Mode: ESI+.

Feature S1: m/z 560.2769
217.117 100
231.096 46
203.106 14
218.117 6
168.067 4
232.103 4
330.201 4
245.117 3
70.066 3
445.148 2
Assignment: Tentatively CC(N)C(=O)N1CCCC1C(=O)NC(Cc1ccccc1)C(=O)N1CCCC1C(=O)NC(CCC(=O)O)C(=O)O or a related isomer (C27H37N5O8, [M+H]+). This scan alone may not settle the call. Confidence 0.60. Eluted at 2.1 min.
Possible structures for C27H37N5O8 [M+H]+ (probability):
  CC(N)C(=O)N1CCCC1C(=O)NC(Cc1ccccc1)C(=O)N1CCCC1C(=O)NC(CCC(=O)O)C(=O)O 0.60
  none of these 0.40
Assigned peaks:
  m/z 168.067 C8H10NO3+
  m/z 203.106 C13H15O2+
  m/z 218.117 C13H16NO2+
  m/z 231.096 C9H15N2O5+

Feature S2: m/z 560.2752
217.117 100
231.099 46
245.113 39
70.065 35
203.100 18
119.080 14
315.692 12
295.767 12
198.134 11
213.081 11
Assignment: Tentatively CC(N)C(=O)N1CCCC1C(=O)NC(Cc1ccccc1)C(=O)N1CCCC1C(=O)NC(CCC(=O)O)C(=O)O or a related isomer (C27H37N5O8, [M+H]+). This scan alone may not settle the call. Confidence 0.65. Eluted at 2.2 min.
Possible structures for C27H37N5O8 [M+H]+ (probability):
  CC(N)C(=O)N1CCCC1C(=O)NC(Cc1ccccc1)C(=O)N1CCCC1C(=O)NC(CCC(=O)O)C(=O)O 0.65
  none of these 0.35
Assigned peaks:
  m/z 70.065 C4H8N+
  m/z 198.134 C8H16N5O+
  m/z 213.081 C4H13N4O6+
  m/z 217.117 C9H17N2O4+
  m/z 231.099 C9H15N2O5+
  m/z 245.113 C10H17N2O5+

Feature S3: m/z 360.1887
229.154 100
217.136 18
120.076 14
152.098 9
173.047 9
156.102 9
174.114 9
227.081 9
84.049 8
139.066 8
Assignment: Best ion formula, uncertain: C14H26N5O6+. May be an in-source fragment. Confidence 0.58. Eluted at 2.2 min.
Assigned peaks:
  m/z 120.076 C3H10N3O2+
  m/z 156.102 C8H14NO2+
  m/z 174.114 C8H16NO3+ (loss of C6H10N4O3)
  m/z 217.136 C13H17N2O+ (loss of CH9N3O5)
  m/z 227.081 C13H11N2O2+ (loss of CH15N3O4)
  m/z 229.154 C11H21N2O3+ (loss of C3H5N3O3)

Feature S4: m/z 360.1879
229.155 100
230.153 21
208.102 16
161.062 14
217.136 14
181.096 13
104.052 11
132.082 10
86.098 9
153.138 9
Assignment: Best ion formula, uncertain: C14H26N5O6+. May be an in-source fragment. Confidence 0.84. Eluted at 2.4 min.
Assigned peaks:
  m/z 86.098 C5H12N+
  m/z 132.082 C9H10N+
  m/z 153.138 C9H17N2+
  m/z 181.096 C9H13N2O2+ (loss of C5H13N3O4)
  m/z 208.102 C5H14N5O4+ (loss of C9H12O2)
  m/z 217.136 C13H17N2O+ (loss of CH9N3O5)
  m/z 229.155 C11H21N2O3+ (loss of C3H5N3O3)

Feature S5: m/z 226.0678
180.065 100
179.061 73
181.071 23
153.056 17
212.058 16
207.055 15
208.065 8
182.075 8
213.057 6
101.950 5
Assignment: Best ion formula, uncertain: C13H9N2O2+. What was isolated is the M+1 isotope of that ion. Eluted at 3.7 min.

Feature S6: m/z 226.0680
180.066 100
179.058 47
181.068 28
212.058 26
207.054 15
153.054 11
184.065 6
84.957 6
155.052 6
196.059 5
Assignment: Best ion formula, uncertain: C13H9N2O2+. What was isolated is the M+1 isotope of that ion. Eluted at 3.8 min.

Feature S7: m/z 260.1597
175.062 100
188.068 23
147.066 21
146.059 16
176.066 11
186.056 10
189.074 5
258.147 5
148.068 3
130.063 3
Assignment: Reads as calcium adduct ion (CaC14H24N2+). Confidence 0.55. Eluted at 4.2 min.

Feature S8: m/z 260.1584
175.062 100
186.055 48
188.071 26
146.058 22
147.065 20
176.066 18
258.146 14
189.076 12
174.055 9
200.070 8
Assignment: Reads as calcium adduct ion (CaC14H24N2+). Confidence 0.55. Eluted at 4.4 min.

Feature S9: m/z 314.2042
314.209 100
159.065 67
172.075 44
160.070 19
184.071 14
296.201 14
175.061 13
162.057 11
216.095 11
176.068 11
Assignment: Reads as calcium adduct ion (CaC18H30N2+). Confidence 0.51. Eluted at 4.5 min.

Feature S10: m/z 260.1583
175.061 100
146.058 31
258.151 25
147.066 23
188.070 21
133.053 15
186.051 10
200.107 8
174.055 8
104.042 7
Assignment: Reads as calcium adduct ion (CaC14H24N2+). Confidence 0.55. Eluted at 4.6 min.

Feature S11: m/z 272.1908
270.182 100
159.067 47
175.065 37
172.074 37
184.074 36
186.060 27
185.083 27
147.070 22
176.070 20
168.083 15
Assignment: Reads as magnesium adduct ion (MgC13H27N3Na+). Confidence 0.73. Eluted at 4.7 min.

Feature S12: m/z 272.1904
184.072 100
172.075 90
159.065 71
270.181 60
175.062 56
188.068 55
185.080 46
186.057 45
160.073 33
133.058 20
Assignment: Reads as magnesium adduct ion (MgC13H27N3Na+). Confidence 0.73. Eluted at 4.8 min.

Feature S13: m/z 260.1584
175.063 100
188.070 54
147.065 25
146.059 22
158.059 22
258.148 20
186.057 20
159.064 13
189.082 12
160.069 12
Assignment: Reads as calcium adduct ion (CaC14H24N2+). Confidence 0.55. Eluted at 4.8 min.

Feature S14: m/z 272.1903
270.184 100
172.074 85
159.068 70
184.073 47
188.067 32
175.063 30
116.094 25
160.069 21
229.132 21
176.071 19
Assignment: Reads as magnesium adduct ion (MgC13H27N3Na+). Confidence 0.73. Eluted at 4.8 min.

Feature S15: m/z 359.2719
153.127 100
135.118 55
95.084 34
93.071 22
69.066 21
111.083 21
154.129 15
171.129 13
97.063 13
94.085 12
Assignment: Best ion formula, uncertain: C22H35N2O2+. Another ion of the same compound would help confirm this. Confidence 0.73. Eluted at 5.3 min.
Assigned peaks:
  m/z 93.071 C7H9+
  m/z 95.084 C7H11+
  m/z 97.063 C6H9O+
  m/z 135.118 C10H15+
  m/z 153.127 C10H17O+

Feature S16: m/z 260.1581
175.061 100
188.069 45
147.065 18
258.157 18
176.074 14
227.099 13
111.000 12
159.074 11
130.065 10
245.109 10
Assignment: Reads as calcium adduct ion (CaC14H24N2+). Confidence 0.55. Eluted at 5.7 min.

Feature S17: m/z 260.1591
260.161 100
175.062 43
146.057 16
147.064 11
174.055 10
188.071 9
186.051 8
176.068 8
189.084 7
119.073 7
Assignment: Reads as calcium adduct ion (CaC14H24N2+). Confidence 0.55. Eluted at 5.9 min.

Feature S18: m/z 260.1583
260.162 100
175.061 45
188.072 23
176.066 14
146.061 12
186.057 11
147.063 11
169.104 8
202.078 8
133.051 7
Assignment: Reads as calcium adduct ion (CaC14H24N2+). Confidence 0.55. Eluted at 6.2 min.

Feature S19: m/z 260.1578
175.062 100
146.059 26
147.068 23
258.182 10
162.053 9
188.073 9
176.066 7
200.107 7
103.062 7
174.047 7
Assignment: Reads as calcium adduct ion (CaC14H24N2+). Confidence 0.55. Eluted at 6.6 min.

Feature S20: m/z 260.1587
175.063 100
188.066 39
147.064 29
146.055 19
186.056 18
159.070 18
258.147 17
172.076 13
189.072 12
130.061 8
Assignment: Reads as calcium adduct ion (CaC14H24N2+). Confidence 0.55. Eluted at 7.3 min.

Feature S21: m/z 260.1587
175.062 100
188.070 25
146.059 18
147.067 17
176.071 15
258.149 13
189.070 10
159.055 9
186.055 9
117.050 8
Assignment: Reads as calcium adduct ion (CaC14H24N2+). Confidence 0.55. Eluted at 7.4 min.

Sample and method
Species: Pseudomonas aeruginosa
Mass spectrometer: microTOF LC
Study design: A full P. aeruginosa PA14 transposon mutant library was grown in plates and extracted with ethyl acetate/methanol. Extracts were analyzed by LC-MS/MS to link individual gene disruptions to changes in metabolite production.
Strain: PA14
Genotype: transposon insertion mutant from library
Extract: ethyl acetate/methanol
Project: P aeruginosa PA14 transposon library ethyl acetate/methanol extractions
